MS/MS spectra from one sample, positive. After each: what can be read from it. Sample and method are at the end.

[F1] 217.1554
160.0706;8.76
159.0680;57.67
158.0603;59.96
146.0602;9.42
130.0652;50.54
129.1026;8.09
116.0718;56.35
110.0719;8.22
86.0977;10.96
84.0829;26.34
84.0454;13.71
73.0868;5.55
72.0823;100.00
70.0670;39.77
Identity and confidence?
Ion formula probably C10H21N2O3+. Some main peaks are unassigned, so the spectrum may be mixed. Retention 32 s.

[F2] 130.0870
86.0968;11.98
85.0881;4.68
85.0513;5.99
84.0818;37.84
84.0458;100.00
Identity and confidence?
Ion formula probably C6H12NO2+. This scan alone may not settle the call. (p = 0.51). Retention 20 s.
Ranked candidates for C6H11NO2 [M+H]+: 0.28 Pipecolic acid, O=C(O)C1CCCCN1; 0.72 not listed
Peak formulas, by exact mass: 84.0458 C4H6NO+ (loss of C2H6O); 84.0818 C5H10N+ (loss of CH2O2); 86.0968 C5H12N+ (loss of CO2)

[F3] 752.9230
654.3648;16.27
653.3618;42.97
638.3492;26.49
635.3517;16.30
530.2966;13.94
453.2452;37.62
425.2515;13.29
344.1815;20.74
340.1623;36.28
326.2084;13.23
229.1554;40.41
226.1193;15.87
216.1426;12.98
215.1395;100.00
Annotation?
Unassigned. Retention 192 s.

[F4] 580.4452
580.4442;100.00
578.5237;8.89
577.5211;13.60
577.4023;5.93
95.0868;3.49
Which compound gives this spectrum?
Ion formula probably C34H59N3NaO3+. This ion alone may not settle the call. Retention 425 s.

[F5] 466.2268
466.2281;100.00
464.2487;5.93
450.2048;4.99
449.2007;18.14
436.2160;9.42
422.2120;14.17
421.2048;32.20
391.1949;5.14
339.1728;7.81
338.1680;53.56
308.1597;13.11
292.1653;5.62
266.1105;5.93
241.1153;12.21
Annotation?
Likely formula C19H33N5O7 ([M+Na]+, ion C19H33N5NaO7+). This scan alone may not settle the call. (p = 0.77). Retention 90 s.
Peak formulas, by exact mass: 241.1153 C6H17N4O6+; 266.1105 C7H16N5O6+; 292.1653 C13H23N3NaO3+; 308.1597 C13H23N3NaO4+; 338.1680 C11H24N5O7+; 466.2281 C19H33N5NaO7+ (precursor)

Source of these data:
Mass spectrometer: impact HD
Medium: LB
Run type: medium control
Extract: methanol-water (4:1)
Title: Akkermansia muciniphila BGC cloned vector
